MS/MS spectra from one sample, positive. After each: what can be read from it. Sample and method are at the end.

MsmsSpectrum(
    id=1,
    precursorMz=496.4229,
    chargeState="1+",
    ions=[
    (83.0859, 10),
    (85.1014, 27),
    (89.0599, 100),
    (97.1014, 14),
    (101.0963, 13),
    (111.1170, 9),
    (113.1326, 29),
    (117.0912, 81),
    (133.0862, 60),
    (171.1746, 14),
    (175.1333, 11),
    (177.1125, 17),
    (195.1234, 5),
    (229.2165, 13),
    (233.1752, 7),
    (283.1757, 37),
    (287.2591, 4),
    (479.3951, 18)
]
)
Tentatively 3,6,9,12,15,18-Hexaoxadotriacontan-1-ol, CCCCCCCCCCCCCCOCCOCCOCCOCCOCCOCCO or a related isomer (C26H54O7, [M+NH4]+). Class: Organooxygen compounds. Confidence 0.51. RT 11.2 min.
Fragment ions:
- 83.0859 C6H11+
- 85.1014 C6H13+
- 97.1014 C7H13+
- 101.0963 C6H13O+
- 111.1170 C8H15+
- 113.1326 C8H17+
- 117.0912 C6H13O2+
- 171.1746 C11H23O+
- 175.1333 C9H19O3+
- 195.1234 C8H19O5+
- 229.2165 C14H29O2+
- 233.1752 C12H25O4+
- 283.1757 C12H27O7+
- 479.3951 C26H55O7+
Structure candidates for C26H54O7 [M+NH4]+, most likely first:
- 3,6,9,12,15,18-Hexaoxadotriacontan-1-ol, CCCCCCCCCCCCCCOCCOCCOCCOCCOCCOCCO: 0.43
- not listed: 0.57

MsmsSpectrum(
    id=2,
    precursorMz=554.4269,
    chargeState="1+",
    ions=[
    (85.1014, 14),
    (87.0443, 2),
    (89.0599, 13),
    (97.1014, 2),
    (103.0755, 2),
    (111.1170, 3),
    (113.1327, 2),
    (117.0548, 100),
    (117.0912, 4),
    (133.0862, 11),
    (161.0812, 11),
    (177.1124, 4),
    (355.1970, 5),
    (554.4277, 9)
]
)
Tentatively CCCCCCCCCCCCCOCCOCCOCCOCCOCCOCCOCC(=O)OC or a related isomer (C28H56O9, [M+NH4]+). Class: Carboxylic acids and derivatives. Confidence 0.65. RT 11.1 min.
Fragment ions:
- 85.1014 C6H13+
- 89.0599 C4H9O2+
- 117.0548 C5H9O3+
- 161.0812 C7H13O4+
- 355.1970 C15H31O9+
- 554.4277 C28H60NO9+ (precursor)
Structure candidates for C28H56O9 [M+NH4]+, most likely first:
- CCCCCCCCCCCCCOCCOCCOCCOCCOCCOCCOCC(=O)OC: 0.65
- not listed: 0.35

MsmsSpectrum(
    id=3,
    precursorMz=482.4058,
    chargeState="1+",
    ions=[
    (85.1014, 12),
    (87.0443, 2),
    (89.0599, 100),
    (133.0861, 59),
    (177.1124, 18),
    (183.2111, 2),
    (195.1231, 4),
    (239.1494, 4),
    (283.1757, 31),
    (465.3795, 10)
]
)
C25H56NO7+; most likely C25H52O7 as [M+NH4]+. No structure assigned. Confidence 0.88. RT 11.1 min.
Fragment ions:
- 85.1014 C6H13+
- 283.1757 C12H27O7+
- 465.3795 C25H53O7+
Structure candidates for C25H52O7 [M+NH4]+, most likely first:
- CCCCCCCCCCCCCOCCOCCOCCOCCOCCOCCO: 0.27
- CCCCCCCCCCCC(C)OCCOCCOCCOCCOCCOCCO (in silico): 0.08
- not listed: 0.65

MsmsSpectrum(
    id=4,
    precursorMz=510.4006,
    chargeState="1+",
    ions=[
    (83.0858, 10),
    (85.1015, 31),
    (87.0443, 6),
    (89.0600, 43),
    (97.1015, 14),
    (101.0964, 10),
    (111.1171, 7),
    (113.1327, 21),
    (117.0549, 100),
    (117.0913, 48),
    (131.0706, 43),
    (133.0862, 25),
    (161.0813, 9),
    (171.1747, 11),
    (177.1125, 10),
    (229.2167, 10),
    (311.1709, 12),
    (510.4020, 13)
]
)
C26H56NO8+; most likely C26H52O8 as [M+NH4]+. No structure assigned. Confidence 0.79. RT 11.3 min.
Fragment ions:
- 83.0858 C6H11+
- 85.1015 C6H13+
- 87.0443 C4H7O2+
- 89.0600 C4H9O2+
- 97.1015 C7H13+
- 101.0964 C6H13O+
- 111.1171 C8H15+
- 113.1327 C8H17+
- 117.0549 C5H9O3+
- 117.0913 C6H13O2+
- 131.0706 C6H11O3+
- 161.0813 C7H13O4+
- 171.1747 C11H23O+
- 177.1125 C8H17O4+
- 229.2167 C14H29O2+
- 311.1709 C13H27O8+
- 510.4020 C26H56NO8+ (precursor)

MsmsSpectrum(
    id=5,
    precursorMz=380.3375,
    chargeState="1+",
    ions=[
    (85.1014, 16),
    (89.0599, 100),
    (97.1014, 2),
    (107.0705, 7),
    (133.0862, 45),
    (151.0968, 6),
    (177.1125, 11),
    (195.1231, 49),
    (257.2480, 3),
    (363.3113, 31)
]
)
[M+NH4]+ of C20H42O5; probably 3,6,9,12-Tetraoxatetracosan-1-ol, CCCCCCCCCCCCOCCOCCOCCOCCO or a near isomer. Class: Organooxygen compounds. Confidence 0.83. RT 10.9 min.
Fragment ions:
- 85.1014 C6H13+
- 107.0705 C4H11O3+
- 151.0968 C6H15O4+
- 195.1231 C8H19O5+
- 363.3113 C20H43O5+
Structure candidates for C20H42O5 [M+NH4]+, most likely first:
- 3,6,9,12-Tetraoxatetracosan-1-ol, CCCCCCCCCCCCOCCOCCOCCOCCO: 0.83
- 2-[2-[2-[2-(3-methylundecoxy)ethoxy]ethoxy]ethoxy]ethanol, CCCCCCCCC(C)CCOCCOCCOCCOCCO: 0.06
- not listed: 0.11

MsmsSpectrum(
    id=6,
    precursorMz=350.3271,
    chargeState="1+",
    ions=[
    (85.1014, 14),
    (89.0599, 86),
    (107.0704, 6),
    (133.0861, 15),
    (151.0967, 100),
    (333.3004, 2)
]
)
Tentatively 2-[2-(2-tridecoxyethoxy)ethoxy]ethanol, CCCCCCCCCCCCCOCCOCCOCCO or a related isomer (C19H40O4, [M+NH4]+). Confidence 0.50. RT 11.1 min.
Fragment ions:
- 85.1014 C6H13+
- 107.0704 C4H11O3+
- 151.0967 C6H15O4+
Structure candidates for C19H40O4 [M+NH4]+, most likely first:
- 2-[2-(2-tridecoxyethoxy)ethoxy]ethanol, CCCCCCCCCCCCCOCCOCCOCCO: 0.50
- 2-[2-(2-tridecan-2-yloxyethoxy)ethoxy]ethanol, CCCCCCCCCCCC(C)OCCOCCOCCO: 0.09
- not listed: 0.41

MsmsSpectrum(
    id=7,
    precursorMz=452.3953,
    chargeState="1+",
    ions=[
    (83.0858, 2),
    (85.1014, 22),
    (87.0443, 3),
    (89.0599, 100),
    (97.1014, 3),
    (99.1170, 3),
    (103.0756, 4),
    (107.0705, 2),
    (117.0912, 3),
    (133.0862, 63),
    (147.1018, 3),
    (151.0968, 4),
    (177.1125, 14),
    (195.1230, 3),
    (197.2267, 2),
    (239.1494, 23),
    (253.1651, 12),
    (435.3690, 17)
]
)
Tentatively CCCCCCCCCCCCCCOCCOCCOCCOCCOCCO or a related isomer (C24H50O6, [M+NH4]+). Confidence 0.52. RT 11.2 min.
Fragment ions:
- 85.1014 C6H13+
- 151.0968 C6H15O4+
- 239.1494 C10H23O6+
- 253.1651 C11H25O6+
- 435.3690 C24H51O6+
Structure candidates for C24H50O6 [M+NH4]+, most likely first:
- CCCCCCCCCCCCCCOCCOCCOCCOCCOCCO: 0.42
- not listed: 0.58

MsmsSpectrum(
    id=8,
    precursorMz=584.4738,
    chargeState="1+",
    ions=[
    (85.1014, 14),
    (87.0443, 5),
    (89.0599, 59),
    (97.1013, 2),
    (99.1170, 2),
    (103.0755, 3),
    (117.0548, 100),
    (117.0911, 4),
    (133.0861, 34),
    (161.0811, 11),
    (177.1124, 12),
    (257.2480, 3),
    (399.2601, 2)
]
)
C30H66NO9+; most likely C30H62O9 as [M+NH4]+. No structure assigned. Class: Organooxygen compounds. Confidence 1.00. RT 11.1 min.
Fragment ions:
- 85.1014 C6H13+
- 87.0443 C4H7O2+
- 89.0599 C4H9O2+
- 117.0548 C5H9O3+
- 117.0911 C6H13O2+
- 161.0811 C7H13O4+
- 177.1124 C8H17O4+
Structure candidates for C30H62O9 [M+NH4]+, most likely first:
- CCCCCCCCCCCCOCCOCCOCCOCCOCCOCCOCCOCCOCC: 0.10
- CCCCCCCCCCCCCCOCCOCCOCCOCCOCCOCCOCCOCCO: 0.04
- CCCCCCCCCCCCCOCCOCCOCCOCCOCCOCCOCCOCCOC: 0.03
- not listed: 0.83

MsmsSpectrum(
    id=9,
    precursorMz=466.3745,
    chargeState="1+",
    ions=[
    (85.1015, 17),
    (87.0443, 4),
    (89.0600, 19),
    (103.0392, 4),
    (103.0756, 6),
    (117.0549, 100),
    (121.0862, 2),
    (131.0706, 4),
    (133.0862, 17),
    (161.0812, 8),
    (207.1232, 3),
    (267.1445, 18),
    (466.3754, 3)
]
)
Tentatively CCCCCCCCCCCCCOCCOCCOCCOCCOCC(=O)OC or a related isomer (C24H48O7, [M+NH4]+). Confidence 0.62. RT 11.2 min.
Fragment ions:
- 85.1015 C6H13+
- 103.0392 C4H7O3+
- 103.0756 C5H11O2+
- 117.0549 C5H9O3+
- 131.0706 C6H11O3+
- 161.0812 C7H13O4+
- 267.1445 C11H23O7+
- 466.3754 C24H52NO7+ (precursor)
Structure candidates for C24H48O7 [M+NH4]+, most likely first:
- CCCCCCCCCCCCCOCCOCCOCCOCCOCC(=O)OC: 0.62
- not listed: 0.38

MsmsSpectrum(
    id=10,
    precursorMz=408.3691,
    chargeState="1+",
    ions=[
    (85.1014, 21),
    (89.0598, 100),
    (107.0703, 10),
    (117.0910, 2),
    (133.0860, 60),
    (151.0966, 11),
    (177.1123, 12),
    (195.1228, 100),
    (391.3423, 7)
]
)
Tentatively 2-[2-[2-(2-tetradecoxyethoxy)ethoxy]ethoxy]ethanol, CCCCCCCCCCCCCCOCCOCCOCCOCCO or a related isomer (C22H46O5, [M+NH4]+). Confidence 0.51. RT 11.3 min.
Fragment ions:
- 85.1014 C6H13+
- 107.0703 C4H11O3+
- 151.0966 C6H15O4+
- 195.1228 C8H19O5+
- 391.3423 C22H47O5+
Structure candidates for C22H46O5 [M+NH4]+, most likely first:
- 2-[2-[2-(2-tetradecoxyethoxy)ethoxy]ethoxy]ethanol, CCCCCCCCCCCCCCOCCOCCOCCOCCO: 0.38
- not listed: 0.62

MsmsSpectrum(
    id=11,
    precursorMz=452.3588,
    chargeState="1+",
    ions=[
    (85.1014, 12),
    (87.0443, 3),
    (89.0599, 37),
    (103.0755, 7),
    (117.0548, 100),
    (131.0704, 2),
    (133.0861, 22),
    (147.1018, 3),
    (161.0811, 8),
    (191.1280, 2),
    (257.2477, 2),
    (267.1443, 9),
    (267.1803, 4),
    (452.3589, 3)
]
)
Tentatively CCCCCCCCCCCCOCCOCCOCCOCCOCC(=O)OC or a related isomer (C23H46O7, [M+NH4]+). Confidence 0.60. RT 11.2 min.
Fragment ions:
- 85.1014 C6H13+
- 89.0599 C4H9O2+
- 103.0755 C5H11O2+
- 117.0548 C5H9O3+
- 161.0811 C7H13O4+
- 267.1443 C11H23O7+
- 267.1803 C12H27O6+
- 452.3589 C23H50NO7+ (precursor)
Structure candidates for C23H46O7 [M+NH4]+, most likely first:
- CCCCCCCCCCCCOCCOCCOCCOCCOCC(=O)OC: 0.60
- not listed: 0.40

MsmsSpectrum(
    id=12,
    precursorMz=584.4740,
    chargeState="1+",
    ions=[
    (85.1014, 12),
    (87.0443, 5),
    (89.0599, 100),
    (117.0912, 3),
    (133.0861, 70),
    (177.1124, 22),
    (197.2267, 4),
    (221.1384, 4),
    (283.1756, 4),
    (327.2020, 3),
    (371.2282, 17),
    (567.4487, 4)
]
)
Tentatively CCCCCCCCCCCCCCOCCOCCOCCOCCOCCOCCOCCOCCO or a related isomer (C30H62O9, [M+NH4]+). Class: Organooxygen compounds. Confidence 0.52. RT 11.3 min.
Fragment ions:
- 85.1014 C6H13+
- 87.0443 C4H7O2+
- 89.0599 C4H9O2+
- 177.1124 C8H17O4+
- 197.2267 C14H29+
- 371.2282 C16H35O9+
- 567.4487 C30H63O9+
Structure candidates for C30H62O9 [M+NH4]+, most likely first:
- CCCCCCCCCCCCCCOCCOCCOCCOCCOCCOCCOCCOCCO: 0.35
- not listed: 0.65

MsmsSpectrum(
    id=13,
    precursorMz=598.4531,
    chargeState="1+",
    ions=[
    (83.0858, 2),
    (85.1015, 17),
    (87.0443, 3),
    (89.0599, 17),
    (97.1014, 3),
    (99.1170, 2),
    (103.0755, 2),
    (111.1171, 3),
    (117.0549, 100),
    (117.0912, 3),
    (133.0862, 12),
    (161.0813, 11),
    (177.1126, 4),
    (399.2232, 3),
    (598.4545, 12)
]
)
Tentatively CCCCCCCCCCCCCOCCOCCOCCOCCOCCOCCOCCOCC(=O)OC or a related isomer (C30H60O10, [M+NH4]+). Confidence 0.62. RT 11.1 min.
Fragment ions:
- 85.1015 C6H13+
- 89.0599 C4H9O2+
- 117.0549 C5H9O3+
- 161.0813 C7H13O4+
- 177.1126 C8H17O4+
- 598.4545 C30H64NO10+ (precursor)
Structure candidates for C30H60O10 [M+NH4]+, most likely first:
- CCCCCCCCCCCCCOCCOCCOCCOCCOCCOCCOCCOCC(=O)OC: 0.62
- not listed: 0.38

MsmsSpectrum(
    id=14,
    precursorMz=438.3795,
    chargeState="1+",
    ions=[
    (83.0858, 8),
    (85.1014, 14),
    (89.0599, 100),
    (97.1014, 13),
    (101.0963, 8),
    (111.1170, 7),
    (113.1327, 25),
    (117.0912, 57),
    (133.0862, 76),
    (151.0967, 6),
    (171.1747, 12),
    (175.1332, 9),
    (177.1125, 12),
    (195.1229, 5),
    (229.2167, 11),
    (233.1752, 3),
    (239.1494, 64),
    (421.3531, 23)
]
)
Tentatively 2-[2-[2-[2-(2-tridecoxyethoxy)ethoxy]ethoxy]ethoxy]ethanol, CCCCCCCCCCCCCOCCOCCOCCOCCOCCO or a related isomer (C23H48O6, [M+NH4]+). Confidence 0.52. RT 11.0 min.
Fragment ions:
- 83.0858 C6H11+
- 85.1014 C6H13+
- 97.1014 C7H13+
- 101.0963 C6H13O+
- 111.1170 C8H15+
- 113.1327 C8H17+
- 117.0912 C6H13O2+
- 151.0967 C6H15O4+
- 171.1747 C11H23O+
- 175.1332 C9H19O3+
- 195.1229 C8H19O5+
- 229.2167 C14H29O2+
- 239.1494 C10H23O6+
- 421.3531 C23H49O6+
Structure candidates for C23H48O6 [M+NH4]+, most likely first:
- 2-[2-[2-[2-(2-tridecoxyethoxy)ethoxy]ethoxy]ethoxy]ethanol, CCCCCCCCCCCCCOCCOCCOCCOCCOCCO: 0.29
- not listed: 0.71

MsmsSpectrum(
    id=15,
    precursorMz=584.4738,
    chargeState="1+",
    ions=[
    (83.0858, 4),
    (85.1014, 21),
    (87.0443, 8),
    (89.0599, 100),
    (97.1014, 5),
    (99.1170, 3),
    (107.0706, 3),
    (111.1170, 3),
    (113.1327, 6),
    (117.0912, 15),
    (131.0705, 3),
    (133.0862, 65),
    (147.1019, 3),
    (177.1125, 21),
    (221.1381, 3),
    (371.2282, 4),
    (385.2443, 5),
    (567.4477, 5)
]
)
Tentatively CCCCCCCCCCCCCCOCCOCCOCCOCCOCCOCCOCCOCCO or a related isomer (C30H62O9, [M+NH4]+). A better scan would help confirm this. Confidence 0.58. RT 11.2 min.
Fragment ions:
- 85.1014 C6H13+
- 87.0443 C4H7O2+
- 89.0599 C4H9O2+
- 97.1014 C7H13+
- 113.1327 C8H17+
- 117.0912 C6H13O2+
- 177.1125 C8H17O4+
- 371.2282 C16H35O9+
- 385.2443 C17H37O9+
- 567.4477 C30H63O9+
Structure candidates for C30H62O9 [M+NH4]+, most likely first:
- CCCCCCCCCCCCCCOCCOCCOCCOCCOCCOCCOCCOCCO: 0.58
- CCCCCCCCCCOCCOCCOCCOCCOCCOCCOCCOCCOCCCC: 0.04
- CCCCCCCCCCCCCOCC(C)OCCOCCOCCOCCOCCOCCOCCO: 0.04
- CCCCCCCCCCCCOCC(C)OCC(C)OCCOCCOCCOCCOCCOCCO: 0.03
- not listed: 0.31

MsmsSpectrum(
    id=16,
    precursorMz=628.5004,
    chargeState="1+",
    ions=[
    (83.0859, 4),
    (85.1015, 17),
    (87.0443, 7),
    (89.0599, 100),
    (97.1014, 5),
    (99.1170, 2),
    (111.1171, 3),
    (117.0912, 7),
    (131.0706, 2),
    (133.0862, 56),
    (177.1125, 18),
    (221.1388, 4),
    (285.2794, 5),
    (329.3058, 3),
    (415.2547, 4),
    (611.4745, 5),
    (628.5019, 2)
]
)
C32H70NO10+; most likely C32H66O10 as [M+NH4]+. No structure assigned. Confidence 0.97. RT 11.3 min.
Fragment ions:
- 85.1015 C6H13+
- 87.0443 C4H7O2+
- 89.0599 C4H9O2+
- 97.1014 C7H13+
- 117.0912 C6H13O2+
- 177.1125 C8H17O4+
- 285.2794 C18H37O2+
- 611.4745 C32H67O10+
- 628.5019 C32H70NO10+ (precursor)
Structure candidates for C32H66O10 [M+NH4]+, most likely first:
- CCCCCCCCCCCCCCOCCOCCOCCOCCOCCOCCOCCOCCOCCO: 0.30
- not listed: 0.70

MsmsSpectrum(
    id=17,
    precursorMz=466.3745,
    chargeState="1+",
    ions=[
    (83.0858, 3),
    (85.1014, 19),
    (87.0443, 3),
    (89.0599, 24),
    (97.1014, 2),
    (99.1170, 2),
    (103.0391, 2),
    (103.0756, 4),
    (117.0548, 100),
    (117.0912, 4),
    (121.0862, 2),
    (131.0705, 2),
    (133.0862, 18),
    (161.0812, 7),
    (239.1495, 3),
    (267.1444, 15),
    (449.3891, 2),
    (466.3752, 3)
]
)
Tentatively CCCCCCCCCCCCCOCCOCCOCCOCCOCC(=O)OC or a related isomer (C24H48O7, [M+NH4]+). Class: Carboxylic acids and derivatives. Confidence 0.62. RT 11.3 min.
Fragment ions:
- 85.1014 C6H13+
- 117.0548 C5H9O3+
- 161.0812 C7H13O4+
- 267.1444 C11H23O7+
- 466.3752 C24H52NO7+ (precursor)
Structure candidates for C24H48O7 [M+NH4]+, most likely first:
- CCCCCCCCCCCCCOCCOCCOCCOCCOCC(=O)OC: 0.62
- not listed: 0.38

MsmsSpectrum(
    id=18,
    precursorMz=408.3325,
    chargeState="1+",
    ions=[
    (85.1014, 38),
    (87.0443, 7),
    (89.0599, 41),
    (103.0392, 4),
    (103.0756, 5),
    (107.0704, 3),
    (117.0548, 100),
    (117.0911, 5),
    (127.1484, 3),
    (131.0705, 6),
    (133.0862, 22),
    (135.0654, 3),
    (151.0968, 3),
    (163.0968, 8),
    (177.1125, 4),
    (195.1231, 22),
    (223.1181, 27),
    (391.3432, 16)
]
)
[M+NH4]+ of C21H42O6; probably methyl 2-[2-[2-(2-dodecoxyethoxy)ethoxy]ethoxy]acetate, CCCCCCCCCCCCOCCOCCOCCOCC(=O)OC or a near isomer. Confidence 0.70. RT 11.1 min.
Fragment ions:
- 85.1014 C6H13+
- 87.0443 C4H7O2+
- 103.0756 C5H11O2+
- 117.0548 C5H9O3+
- 117.0911 C6H13O2+
- 131.0705 C6H11O3+
- 163.0968 C7H15O4+
- 195.1231 C8H19O5+
- 223.1181 C9H19O6+
Structure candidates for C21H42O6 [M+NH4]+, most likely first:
- methyl 2-[2-[2-(2-dodecoxyethoxy)ethoxy]ethoxy]acetate, CCCCCCCCCCCCOCCOCCOCCOCC(=O)OC: 0.70
- not listed: 0.30

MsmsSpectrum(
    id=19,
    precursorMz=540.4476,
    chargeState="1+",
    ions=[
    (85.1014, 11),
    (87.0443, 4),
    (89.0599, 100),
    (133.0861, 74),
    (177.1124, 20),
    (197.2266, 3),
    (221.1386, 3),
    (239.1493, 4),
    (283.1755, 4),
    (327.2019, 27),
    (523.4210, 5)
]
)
Tentatively CCCCCCCCCCCCCCOCCOCCOCCOCCOCCOCCOCCO or a related isomer (C28H58O8, [M+NH4]+). Confidence 0.51. RT 11.3 min.
Fragment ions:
- 85.1014 C6H13+
- 239.1493 C10H23O6+
- 283.1755 C12H27O7+
- 327.2019 C14H31O8+
- 523.4210 C28H59O8+
Structure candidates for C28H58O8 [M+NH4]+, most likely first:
- CCCCCCCCCCCCCCOCCOCCOCCOCCOCCOCCOCCO: 0.36
- not listed: 0.64

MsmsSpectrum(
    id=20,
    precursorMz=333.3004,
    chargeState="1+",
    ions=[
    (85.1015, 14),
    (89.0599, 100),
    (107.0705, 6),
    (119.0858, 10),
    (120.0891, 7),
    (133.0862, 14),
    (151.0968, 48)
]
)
Tentatively 2-[2-(2-tridecoxyethoxy)ethoxy]ethanol, CCCCCCCCCCCCCOCCOCCOCCO or a related isomer (C19H40O4, [M+H]+). Confidence 0.61. RT 11.2 min.
Fragment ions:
- 85.1015 C6H13+
- 107.0705 C4H11O3+
- 119.0858 C9H11+
- 151.0968 C6H15O4+
Structure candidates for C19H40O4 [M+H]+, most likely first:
- 2-[2-(2-tridecoxyethoxy)ethoxy]ethanol, CCCCCCCCCCCCCOCCOCCOCCO: 0.61
- 2-[2-[2-(11-methyldodecoxy)ethoxy]ethoxy]ethanol, CC(C)CCCCCCCCCCOCCOCCOCCO: 0.04
- not listed: 0.35

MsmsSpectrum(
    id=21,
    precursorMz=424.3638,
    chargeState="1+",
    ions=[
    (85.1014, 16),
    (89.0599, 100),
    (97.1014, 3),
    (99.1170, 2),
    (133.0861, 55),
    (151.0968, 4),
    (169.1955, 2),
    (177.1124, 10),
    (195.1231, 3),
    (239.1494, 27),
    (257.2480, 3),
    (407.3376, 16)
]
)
[M+NH4]+ of C22H46O6; probably Laureth-5, CCCCCCCCCCCCOCCOCCOCCOCCOCCO or a near isomer. Class: Organooxygen compounds. Confidence 0.82. RT 10.9 min.
Fragment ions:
- 85.1014 C6H13+
- 151.0968 C6H15O4+
- 239.1494 C10H23O6+
- 407.3376 C22H47O6+
Structure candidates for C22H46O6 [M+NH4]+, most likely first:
- Laureth-5, CCCCCCCCCCCCOCCOCCOCCOCCOCCO: 0.82
- not listed: 0.18

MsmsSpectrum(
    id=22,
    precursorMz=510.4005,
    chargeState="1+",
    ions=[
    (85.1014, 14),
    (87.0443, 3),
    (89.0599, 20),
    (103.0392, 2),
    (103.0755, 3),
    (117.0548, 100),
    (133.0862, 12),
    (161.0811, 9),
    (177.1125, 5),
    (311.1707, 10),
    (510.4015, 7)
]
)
Tentatively CCCCCCCCCCCCCOCCOCCOCCOCCOCCOCC(=O)OC or a related isomer (C26H52O8, [M+NH4]+). Confidence 0.52. RT 11.2 min.
Fragment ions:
- 85.1014 C6H13+
- 89.0599 C4H9O2+
- 117.0548 C5H9O3+
- 161.0811 C7H13O4+
- 177.1125 C8H17O4+
- 311.1707 C13H27O8+
- 510.4015 C26H56NO8+ (precursor)
Structure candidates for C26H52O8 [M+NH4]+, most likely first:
- CCCCCCCCCCCCCOCCOCCOCCOCCOCCOCC(=O)OC: 0.52
- not listed: 0.48

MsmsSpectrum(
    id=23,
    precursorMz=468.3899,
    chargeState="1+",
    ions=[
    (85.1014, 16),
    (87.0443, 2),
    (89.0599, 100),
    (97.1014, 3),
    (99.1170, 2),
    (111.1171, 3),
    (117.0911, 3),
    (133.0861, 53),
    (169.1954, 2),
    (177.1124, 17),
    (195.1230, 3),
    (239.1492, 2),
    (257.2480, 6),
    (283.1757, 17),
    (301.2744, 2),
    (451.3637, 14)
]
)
C24H54NO7+; most likely C24H50O7 as [M+NH4]+. No structure assigned. Confidence 0.83. RT 10.9 min.
Fragment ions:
- 85.1014 C6H13+
- 257.2480 C16H33O2+
- 283.1757 C12H27O7+
- 451.3637 C24H51O7+
Structure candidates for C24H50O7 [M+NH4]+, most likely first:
- Hexaethylene glycol monododecyl ether, CCCCCCCCCCCCOCCOCCOCCOCCOCCOCCO: 0.38
- CCCCCCCCCCC(C)OCCOCCOCCOCCOCCOCCO (in silico): 0.05
- not listed: 0.57

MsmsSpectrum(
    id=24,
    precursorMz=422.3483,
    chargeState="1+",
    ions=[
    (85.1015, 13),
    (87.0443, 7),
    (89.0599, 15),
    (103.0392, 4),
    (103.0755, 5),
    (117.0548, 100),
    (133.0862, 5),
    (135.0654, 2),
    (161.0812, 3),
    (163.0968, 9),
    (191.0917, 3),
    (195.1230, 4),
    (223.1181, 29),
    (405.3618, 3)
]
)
Tentatively methyl 2-[2-[2-(2-tridecoxyethoxy)ethoxy]ethoxy]acetate, CCCCCCCCCCCCCOCCOCCOCCOCC(=O)OC or a related isomer (C22H44O6, [M+NH4]+). Confidence 0.62. RT 11.3 min.
Fragment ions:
- 85.1015 C6H13+
- 87.0443 C4H7O2+
- 103.0755 C5H11O2+
- 117.0548 C5H9O3+
- 163.0968 C7H15O4+
- 223.1181 C9H19O6+
Structure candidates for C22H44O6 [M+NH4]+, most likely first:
- methyl 2-[2-[2-(2-tridecoxyethoxy)ethoxy]ethoxy]acetate, CCCCCCCCCCCCCOCCOCCOCCOCC(=O)OC: 0.62
- not listed: 0.38

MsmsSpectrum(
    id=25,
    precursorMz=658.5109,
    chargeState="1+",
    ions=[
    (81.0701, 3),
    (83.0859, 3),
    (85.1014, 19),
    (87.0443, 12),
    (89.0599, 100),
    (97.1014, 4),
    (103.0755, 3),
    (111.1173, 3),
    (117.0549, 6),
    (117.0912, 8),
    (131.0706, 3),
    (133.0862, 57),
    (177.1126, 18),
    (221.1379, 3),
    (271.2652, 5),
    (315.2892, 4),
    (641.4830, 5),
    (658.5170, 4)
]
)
Tentatively C13-Alcohol-10-ethoxylate, CCCCCCCCCCCCCOCCOCCOCCOCCOCCOCCOCCOCCOCCOCCO or a related isomer (C33H68O11, [M+NH4]+). Confidence 0.52. RT 11.1 min.
Fragment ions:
- 85.1014 C6H13+
- 87.0443 C4H7O2+
- 89.0599 C4H9O2+
- 117.0549 C5H9O3+
- 117.0912 C6H13O2+
- 177.1126 C8H17O4+
- 641.4830 C33H69O11+
- 658.5170 C33H72NO11+ (precursor)
Structure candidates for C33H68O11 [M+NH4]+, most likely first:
- C13-Alcohol-10-ethoxylate, CCCCCCCCCCCCCOCCOCCOCCOCCOCCOCCOCCOCCOCCOCCO: 0.27
- CC(C)CCCCCCCCCCOCCOCCOCCOCCOCCOCCOCCOCCOCCOCCO: 0.05
- not listed: 0.68

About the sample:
Source given for the study: environmental samples
MS platform: Q Exactive
Preparation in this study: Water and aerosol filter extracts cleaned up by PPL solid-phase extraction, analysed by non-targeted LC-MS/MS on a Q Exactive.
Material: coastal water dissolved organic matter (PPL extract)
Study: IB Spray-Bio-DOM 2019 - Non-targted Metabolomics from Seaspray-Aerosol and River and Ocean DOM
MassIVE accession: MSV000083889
